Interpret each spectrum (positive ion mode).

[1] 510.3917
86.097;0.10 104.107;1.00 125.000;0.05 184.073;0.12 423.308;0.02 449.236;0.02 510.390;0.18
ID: Probably LPC O-18:0, C26H56NO6P, as [M+H]+. RT 343 s.
Peak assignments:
- 86.097 C5H12N+
- 104.107 C5H14NO+
- 125.000 C2H6O4P+
- 184.073 C5H15NO4P+
- 510.390 C26H57NO6P+ (precursor)

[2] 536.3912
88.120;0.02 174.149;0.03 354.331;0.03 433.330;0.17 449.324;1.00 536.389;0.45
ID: Ion formula probably C29H55NNaO6+. A better scan would help confirm this. RT 345 s.
Peak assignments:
- 449.324 C25H46NaO5+ (loss of C4H9NO)
- 536.389 C29H55NNaO6+ (precursor)

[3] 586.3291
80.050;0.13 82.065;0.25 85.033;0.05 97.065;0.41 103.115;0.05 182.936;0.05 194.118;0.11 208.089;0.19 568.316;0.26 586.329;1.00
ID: By mass alone: 97.065 C6H9O+, 82.065 C5H8N+, 80.050 C5H6N+. Formula candidates: C35H44N3O5+ (score 0.23, explains 80%). RT 347 s.

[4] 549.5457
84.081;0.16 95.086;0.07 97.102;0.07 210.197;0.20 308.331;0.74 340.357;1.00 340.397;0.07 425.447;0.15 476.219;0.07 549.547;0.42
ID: By mass alone: 97.102 C7H13+, 95.086 C7H11+, 84.081 C5H10N+. Formula candidates: C34H69N4O+ (score 0.12, explains 75%). RT 349 s.

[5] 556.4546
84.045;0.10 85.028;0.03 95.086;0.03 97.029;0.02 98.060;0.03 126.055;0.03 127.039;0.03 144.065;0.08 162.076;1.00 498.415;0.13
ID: By mass alone: 162.076 C6H12NO4+, 144.065 C6H10NO3+, 84.045 C4H6NO+. RT 350 s.

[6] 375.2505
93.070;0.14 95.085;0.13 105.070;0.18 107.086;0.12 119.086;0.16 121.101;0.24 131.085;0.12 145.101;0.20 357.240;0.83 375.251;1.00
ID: Ion formula probably C21H36NaO4+. This spectrum alone may not be enough to confirm it. RT 373 s.
Peak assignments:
- 93.070 C7H9+
- 95.085 C7H11+
- 105.070 C8H9+
- 107.086 C8H11+
- 119.086 C9H11+
- 131.085 C10H11+
- 145.101 C11H13+
- 357.240 C21H34NaO3+ (loss of H2O)
- 375.251 C21H36NaO4+ (precursor)

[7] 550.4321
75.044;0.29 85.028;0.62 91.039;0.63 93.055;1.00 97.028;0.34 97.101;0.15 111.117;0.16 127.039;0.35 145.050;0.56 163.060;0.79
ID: Likely formula C29H56O8 ([M+NH4]+, ion C29H60NO8+). RT 384 s.
Peak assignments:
- 75.044 C3H7O2+
- 85.028 C4H5O2+
- 91.039 C3H7O3+
- 93.055 C3H9O3+
- 97.028 C5H5O2+
- 97.101 C7H13+
- 111.117 C8H15+
- 127.039 C6H7O3+
- 145.050 C6H9O4+
- 163.060 C6H11O5+
Ranked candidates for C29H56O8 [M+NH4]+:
- CC(=CCOCC(O)COC1OC(CO)C(O)C(O)C1O)CCCC(C)CCCC(C)CCCC(C)C (in silico): 0.16
- CC(=CCOCC(CO)OC1OC(CO)C(O)C(O)C1O)CCCC(C)CCCC(C)CCCC(C)C (in silico): 0.04
- none of these: 0.80

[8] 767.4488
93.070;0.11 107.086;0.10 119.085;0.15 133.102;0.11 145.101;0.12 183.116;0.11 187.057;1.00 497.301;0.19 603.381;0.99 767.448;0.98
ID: Likely formula C46H64O8 ([M+Na]+, ion C46H64NaO8+). Class: Prenol lipids. RT 385 s.
Peak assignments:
- 93.070 C7H9+
- 107.086 C8H11+
- 119.085 C9H11+
- 133.102 C10H13+
- 145.101 C11H13+
- 183.116 C14H15+
- 187.057 C6H12NaO5+
- 497.301 C32H42NaO3+
- 603.381 C40H52NaO3+
- 767.448 C46H64NaO8+ (precursor)

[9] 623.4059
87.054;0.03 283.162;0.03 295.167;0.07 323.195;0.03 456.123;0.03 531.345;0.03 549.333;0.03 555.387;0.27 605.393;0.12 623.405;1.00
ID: Ion formula probably C40H56NaO4+. A better scan would help confirm this. RT 386 s.

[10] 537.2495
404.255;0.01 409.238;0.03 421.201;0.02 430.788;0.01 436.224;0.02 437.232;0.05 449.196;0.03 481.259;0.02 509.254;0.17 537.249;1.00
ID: Ion formula probably C32H33N4O4+. RT 395 s.
Peak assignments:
- 421.201 C27H25N4O+
- 437.232 C28H29N4O+
- 449.196 C28H25N4O2+ (loss of C4H8O2)
- 481.259 C30H33N4O2+ (loss of C2O2)
- 509.254 C31H33N4O3+ (loss of CO)
- 537.249 C32H33N4O4+ (precursor)

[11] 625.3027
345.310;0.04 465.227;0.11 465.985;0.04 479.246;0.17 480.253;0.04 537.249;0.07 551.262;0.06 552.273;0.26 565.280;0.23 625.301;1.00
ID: Likely formula C36H40N4O6 ([M+H]+, ion C36H41N4O6+). Class: Tetrapyrroles and derivatives. RT 398 s.
Peak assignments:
- 480.253 C32H34NO3+
- 537.249 C32H33N4O4+ (loss of C4H8O2)
- 565.280 C34H37N4O4+ (loss of C2H4O2)
- 625.301 C36H41N4O6+ (precursor)
Ranked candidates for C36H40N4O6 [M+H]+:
- COC(=O)CCC1=C(C)c2cc3[nH]c(cc3C)cc3[nH]c(cc4nc(cc1n2)C(CCC(=O)OC)=C4C)c(CCC(=O)OC)c3C: 0.10
- COC(=O)CCC1=C(C)c2cc3[nH]c(cc4[nH]c(cc5nc(cc1n2)C(CCC(=O)OC)=C5C)c(=C(C)O)c4C)c(=C(C)O)c3C: 0.03
- none of these: 0.87

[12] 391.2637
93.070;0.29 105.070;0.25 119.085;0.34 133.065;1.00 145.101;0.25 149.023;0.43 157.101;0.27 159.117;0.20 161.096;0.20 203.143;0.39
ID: Ion formula probably C27H35O2+. RT 408 s.
Peak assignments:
- 93.070 C7H9+
- 105.070 C8H9+
- 119.085 C9H11+
- 133.065 C9H9O+
- 145.101 C11H13+
- 157.101 C12H13+
- 159.117 C12H15+
- 161.096 C11H13O+
- 203.143 C14H19O+
Ranked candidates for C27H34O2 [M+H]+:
- CC(C=CC=O)=CC=CC=C(C)C=CC=C(C)C=CC1=C(C)C(=O)CCC1(C)C (in silico): 0.21
- none of these: 0.79

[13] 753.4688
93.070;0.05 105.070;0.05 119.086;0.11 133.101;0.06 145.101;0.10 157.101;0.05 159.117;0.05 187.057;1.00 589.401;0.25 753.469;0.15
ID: Likely formula C46H66O7 ([M+Na]+, ion C46H66NaO7+). RT 414 s.
Peak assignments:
- 93.070 C7H9+
- 105.070 C8H9+
- 119.086 C9H11+
- 133.101 C10H13+
- 145.101 C11H13+
- 157.101 C12H13+
- 159.117 C12H15+
- 187.057 C6H12NaO5+
- 589.401 C40H54NaO2+
- 753.469 C46H66NaO7+ (precursor)
Ranked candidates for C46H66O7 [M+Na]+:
- Myxoxanthophyll, CC(C=CC=C(C)C=CC=C(C)C=CC(OC1OC(C)C(O)C(O)C1O)C(C)(C)O)=CC=CC=C(C)C=CC=C(C)C=CC1=C(C)CC(O)CC1(C)C: 0.16
- none of these: 0.84

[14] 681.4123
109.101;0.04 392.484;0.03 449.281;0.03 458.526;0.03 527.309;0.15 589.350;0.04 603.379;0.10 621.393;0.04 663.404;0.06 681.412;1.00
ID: Ion formula C42H58NaO6+; adduct and structure open. A better scan would help confirm this. RT 416 s.
Peak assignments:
- 109.101 C8H13+
- 449.281 C31H38NaO+
- 603.379 C40H52NaO3+ (loss of C2H6O3)
- 663.404 C42H56NaO5+ (loss of H2O)
- 681.412 C42H58NaO6+ (precursor)

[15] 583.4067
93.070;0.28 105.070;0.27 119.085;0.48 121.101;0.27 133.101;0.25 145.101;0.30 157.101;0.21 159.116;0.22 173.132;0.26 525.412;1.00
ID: Formula candidates: C30H55N4O7+ (score 0.67, explains 100%). If right, neutral C30H54N4O7, [M+H]+. If C30H55N4O7+: main product ions: 173.132 C13H17+, 159.116 C12H15+, 157.101 C12H13+, 145.101 C11H13+, 133.101 C10H13+, 119.085 C9H11+, 105.070 C8H9+, 93.070 C7H9+. RT 421 s.

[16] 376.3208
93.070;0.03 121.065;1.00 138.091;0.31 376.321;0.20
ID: [M+H]+ of C24H41NO2; probably N-[2-(4-hydroxyphenyl)ethyl]hexadecanamide, CCCCCCCCCCCCCCCC(=O)NCCc1ccc(O)cc1 or a near isomer. RT 423 s.
Peak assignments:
- 121.065 C8H9O+
- 138.091 C8H12NO+
- 376.321 C24H42NO2+ (precursor)
Ranked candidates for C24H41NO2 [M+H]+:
- N-[2-(4-hydroxyphenyl)ethyl]hexadecanamide, CCCCCCCCCCCCCCCC(=O)NCCc1ccc(O)cc1: 0.49
- none of these: 0.51

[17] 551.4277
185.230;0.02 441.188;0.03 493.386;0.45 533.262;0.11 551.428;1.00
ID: Ion formula probably C31H60NaO6+. RT 423 s.
Peak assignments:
- 493.386 C28H54NaO5+ (loss of C3H6O)
- 551.428 C31H60NaO6+ (precursor)

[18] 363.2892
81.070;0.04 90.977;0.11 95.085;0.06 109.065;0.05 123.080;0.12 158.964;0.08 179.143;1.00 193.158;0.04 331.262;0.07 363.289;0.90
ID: Tentatively methyl 11-(3,4-dimethyl-5-pentylfuran-2-yl)undec-10-enoate, CCCCCc1oc(C=CCCCCCCCCC(=O)OC)c(C)c1C or a related isomer (C23H38O3, [M+H]+). RT 427 s.
Peak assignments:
- 95.085 C7H11+
- 109.065 C7H9O+
- 123.080 C8H11O+
- 179.143 C12H19O+
- 193.158 C13H21O+
- 331.262 C22H35O2+ (loss of CH4O)
- 363.289 C23H39O3+ (precursor)
Ranked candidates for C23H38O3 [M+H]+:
- methyl 11-(3,4-dimethyl-5-pentylfuran-2-yl)undec-10-enoate, CCCCCc1oc(C=CCCCCCCCCC(=O)OC)c(C)c1C: 0.55
- none of these: 0.45

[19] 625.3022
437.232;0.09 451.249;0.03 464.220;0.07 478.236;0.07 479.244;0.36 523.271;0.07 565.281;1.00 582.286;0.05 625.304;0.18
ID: Likely formula C36H40N4O6 ([M+H]+, ion C36H41N4O6+). Class: Tetrapyrroles and derivatives. RT 441 s.
Peak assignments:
- 479.244 C30H31N4O2+
- 523.271 C32H35N4O3+
- 565.281 C34H37N4O4+ (loss of C2H4O2)
- 625.304 C36H41N4O6+ (precursor)
Ranked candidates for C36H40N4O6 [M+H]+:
- CCC1c2cc3[nH]c4c(c3C)C(=O)C(C(=O)OC)c4c3nc(cc4[nH]c(cc(n2)C1C)c(C(C)=O)c4C)C(C)C3CCC(=O)OC: 0.30
- CCC1=C(C)c2cc3[nH]c(cc4nc(c5c6[nH]c(cc1n2)c(C)c6=C(O)C5(C)C(=O)OC)C(CCC(=O)OC)C4C)c(C)c3=CO: 0.13
- C=CC1=Cc2cc3nc(c(COC(C)=O)c4[nH]c(cc5[nH]c(cc1n2)c(C)c5CC)c(C)c4C(=O)OC)C(CCC(=O)OC)C3C: 0.05
- COC(=O)CCc1c(C)c2cc3nc(cc4nc(cc5[nH]c(cc5C)cc1[nH]2)C(C)=C4CCOC(C)=O)C(C)=C3CCOC(C)=O: 0.04
- none of these: 0.48

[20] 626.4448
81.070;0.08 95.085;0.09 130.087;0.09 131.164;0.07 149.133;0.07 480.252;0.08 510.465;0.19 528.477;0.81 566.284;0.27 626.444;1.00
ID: By mass alone: 149.133 C11H17+, 130.087 C6H12NO2+, 95.085 C7H11+, 81.070 C6H9+. RT 444 s.

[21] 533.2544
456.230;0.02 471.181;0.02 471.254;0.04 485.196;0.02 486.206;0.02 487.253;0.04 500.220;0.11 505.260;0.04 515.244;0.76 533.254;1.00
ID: Likely formula C33H32N4O3 ([M+H]+, ion C33H33N4O3+). RT 460 s.
Peak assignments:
- 471.254 C32H31N4+ (loss of CH2O3)
- 500.220 C32H28N4O2+•
- 505.260 C32H33N4O2+ (loss of CO)
- 515.244 C33H31N4O2+ (loss of H2O)
- 533.254 C33H33N4O3+ (precursor)

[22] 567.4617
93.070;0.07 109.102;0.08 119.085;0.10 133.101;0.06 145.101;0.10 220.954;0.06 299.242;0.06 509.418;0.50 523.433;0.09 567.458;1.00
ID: By mass alone: 145.101 C11H13+, 133.101 C10H13+, 119.085 C9H11+, 109.102 C8H13+, 93.070 C7H9+. RT 461 s.

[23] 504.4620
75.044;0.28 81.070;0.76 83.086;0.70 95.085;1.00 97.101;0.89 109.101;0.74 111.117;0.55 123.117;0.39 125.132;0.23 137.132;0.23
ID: A weak lead: MG 26:0;O, C29H58O5, [M+NH4]+. RT 463 s.
Peak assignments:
- 75.044 C3H7O2+
- 81.070 C6H9+
- 83.086 C6H11+
- 95.085 C7H11+
- 97.101 C7H13+
- 109.101 C8H13+
- 111.117 C8H15+
- 123.117 C9H15+
- 125.132 C9H17+
- 137.132 C10H17+

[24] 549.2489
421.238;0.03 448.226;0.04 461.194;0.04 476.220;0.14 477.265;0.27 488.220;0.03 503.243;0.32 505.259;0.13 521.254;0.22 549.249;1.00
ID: Ion formula probably C33H33N4O4+. RT 464 s.
Peak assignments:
- 476.220 C30H28N4O2+•
- 477.265 C31H33N4O+ (loss of C2O3)
- 503.243 C32H31N4O2+ (loss of CH2O2)
- 505.259 C32H33N4O2+ (loss of CO2)
- 521.254 C32H33N4O3+ (loss of CO)
- 549.249 C33H33N4O4+ (precursor)
Ranked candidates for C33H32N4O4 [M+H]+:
- C=Cc1c(C)c2cc3nc4c5c6[nH]c(cc7nc(cc1[nH]2)C(C)=C7CC)c(C)c6C(=O)OC5(O)C(=O)CCC4C3C: 0.09
- C=CC1=C(C)c2cc3[nH]c(c4c5[nH]c(cc6nc(cc1n2)C(C)=C6CC)c(C)c5C(=O)OC4=O)C(CCC=O)C3C (in silico): 0.05
- none of these: 0.86

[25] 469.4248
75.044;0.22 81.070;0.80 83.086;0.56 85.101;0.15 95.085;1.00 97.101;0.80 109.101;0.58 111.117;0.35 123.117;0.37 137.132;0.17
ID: Probably MG 26:1, C29H56O4, as [M+H]+. RT 465 s.
Peak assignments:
- 75.044 C3H7O2+
- 81.070 C6H9+
- 83.086 C6H11+
- 85.101 C6H13+
- 95.085 C7H11+
- 97.101 C7H13+
- 109.101 C8H13+
- 111.117 C8H15+
- 123.117 C9H15+
- 137.132 C10H17+

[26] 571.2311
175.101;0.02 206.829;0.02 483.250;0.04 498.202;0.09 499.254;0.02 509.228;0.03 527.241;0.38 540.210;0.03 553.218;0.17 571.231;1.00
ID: Neutral losses: CO2 to 527.241. Formula candidates: C27H40O11P+ (score 0.49, explains 80%); C32H36NaO8+ (score 0.41, explains 69%). RT 466 s.

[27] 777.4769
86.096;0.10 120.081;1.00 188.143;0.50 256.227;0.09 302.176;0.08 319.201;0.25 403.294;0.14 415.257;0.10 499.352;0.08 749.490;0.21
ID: Likely formula C44H64N4O8 ([M+H]+, ion C44H65N4O8+). RT 466 s.
Peak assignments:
- 86.096 C5H12N+
- 120.081 C8H10N+
- 188.143 C13H18N+
- 256.227 C15H30NO2+
- 302.176 C18H24NO3+
- 319.201 C18H27N2O3+
- 499.352 C30H47N2O4+

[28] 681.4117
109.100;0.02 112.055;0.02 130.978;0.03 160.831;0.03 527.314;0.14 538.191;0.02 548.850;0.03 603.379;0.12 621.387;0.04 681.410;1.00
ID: [M+Na]+ of C42H58O6; probably Fucoxanthin, CC(=O)OC1CC(C)(C)C(=C=CC(C)=CC=CC(C)=CC=CC=C(C)C=CC=C(C)C(=O)CC23OC2(C)CC(O)CC3(C)C)C(C)(O)C1 or a near isomer. Class: Prenol lipids. A better scan would help confirm this. RT 473 s.
Peak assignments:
- 109.100 C8H13+
- 603.379 C40H52NaO3+ (loss of C2H6O3)
- 681.410 C42H58NaO6+ (precursor)
Ranked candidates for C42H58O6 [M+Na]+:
- Fucoxanthin, CC(=O)OC1CC(C)(C)C(=C=CC(C)=CC=CC(C)=CC=CC=C(C)C=CC=C(C)C(=O)CC23OC2(C)CC(O)CC3(C)C)C(C)(O)C1: 0.43
- CC(=O)OC1CC(C)(C)C(=CCC(C)=CC=CC(C)=CC=CC=C(C)C=CC=C(C)C(=O)CC23OC2(C)CC(O)CC32CC2)C(C)(O)C1: 0.05
- CC(=O)OC1CC(C)(C)C(=CCC(C)=CC=CC(C)=CC=CC=C(C)C=CC=C(C)C(=O)CC23OC2(C)CC(O)C2CC23C)C(C)(O)C1: 0.05
- CC(=O)OC1CC(O)C(=C=C(C)C(C)=CC=CC(C)=CC=CC=C(C)C=CC=C(C)C(=O)CC23OC2(C)CC(O)CC3(C)C)C(C)(C)C1: 0.04
- CC(=O)OC1CC(C)(C)C2(C=CC(C)=CC=CC(C)=CC=CC=C(C)C=CC=C(C)C(=O)CC34OC3(C)CC(O)CC4(C)C)OC2(C)C1: 0.04
- none of these: 0.39

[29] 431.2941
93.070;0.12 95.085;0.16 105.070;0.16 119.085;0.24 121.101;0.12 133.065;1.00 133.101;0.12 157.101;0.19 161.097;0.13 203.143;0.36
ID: Likely formula C30H38O2 ([M+H]+, ion C30H39O2+). RT 473 s.
Peak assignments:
- 93.070 C7H9+
- 95.085 C7H11+
- 105.070 C8H9+
- 119.085 C9H11+
- 133.065 C9H9O+
- 133.101 C10H13+
- 157.101 C12H13+
- 161.097 C11H13O+
- 203.143 C14H19O+
Ranked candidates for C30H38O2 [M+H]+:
- CC(C=O)=CC=CC(C)=CC=CC=C(C)C=CC=C(C)C=CC1=C(C)C(=O)CCC1(C)C (in silico): 0.14
- none of these: 0.86

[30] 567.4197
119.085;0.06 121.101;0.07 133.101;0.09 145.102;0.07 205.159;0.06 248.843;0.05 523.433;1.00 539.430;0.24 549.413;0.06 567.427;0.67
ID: By mass alone: 145.102 C11H13+, 133.101 C10H13+, 119.085 C9H11+. RT 482 s.

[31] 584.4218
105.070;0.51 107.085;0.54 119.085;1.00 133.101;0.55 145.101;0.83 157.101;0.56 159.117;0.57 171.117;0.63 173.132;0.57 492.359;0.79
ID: By mass alone: 173.132 C13H17+, 171.117 C13H15+, 159.117 C12H15+, 157.101 C12H13+, 145.101 C11H13+, 133.101 C10H13+, 119.085 C9H11+, 107.085 C8H11+, 105.070 C8H9+. Formula candidates: C36H59NO3P+ (score 0.09, explains 100%). RT 485 s.

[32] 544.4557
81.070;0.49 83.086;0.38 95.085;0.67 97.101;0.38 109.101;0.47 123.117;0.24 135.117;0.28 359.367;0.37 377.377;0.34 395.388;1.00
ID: Formula candidates: C31H62NO6+ (score 0.53, explains 94%). If right, neutral C31H58O6, [M+NH4]+. If C31H62NO6+: main product ions: 395.388 C26H51O2+, 377.377 C26H49O+, 135.117 C10H15+, 123.117 C9H15+, 109.101 C8H13+, 97.101 C7H13+, 95.085 C7H11+, 83.086 C6H11+, 81.070 C6H9+. RT 501 s.

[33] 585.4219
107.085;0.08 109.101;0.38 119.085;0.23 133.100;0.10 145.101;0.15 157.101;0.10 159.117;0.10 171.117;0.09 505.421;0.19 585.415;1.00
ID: By mass alone: 171.117 C13H15+, 159.117 C12H15+, 157.101 C12H13+, 145.101 C11H13+, 119.085 C9H11+, 109.101 C8H13+, 107.085 C8H11+. RT 510 s.

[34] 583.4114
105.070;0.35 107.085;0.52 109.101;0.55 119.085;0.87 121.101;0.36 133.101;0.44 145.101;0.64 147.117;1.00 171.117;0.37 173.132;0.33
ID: Ion formula probably C40H55O3+. RT 513 s.
Peak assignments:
- 105.070 C8H9+
- 107.085 C8H11+
- 109.101 C8H13+
- 119.085 C9H11+
- 133.101 C10H13+
- 145.101 C11H13+
- 147.117 C11H15+
- 171.117 C13H15+
- 173.132 C13H17+
Ranked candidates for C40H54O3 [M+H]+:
- Adonixanthin, CC(C=CC=C(C)C=CC1=C(C)CC(O)CC1(C)C)=CC=CC=C(C)C=CC=C(C)C=CC1=C(C)C(=O)C(O)CC1(C)C: 0.14
- none of these: 0.86

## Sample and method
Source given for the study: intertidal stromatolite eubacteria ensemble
MS platform: Q Exactive
Preparation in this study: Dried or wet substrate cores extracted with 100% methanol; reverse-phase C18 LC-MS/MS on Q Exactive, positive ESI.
Extract: methanol (100%)
Method: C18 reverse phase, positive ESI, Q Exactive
Setting: Lower of pool
Time: day 2
Core depth: bottom
Material: stromatolite substrate core
Project: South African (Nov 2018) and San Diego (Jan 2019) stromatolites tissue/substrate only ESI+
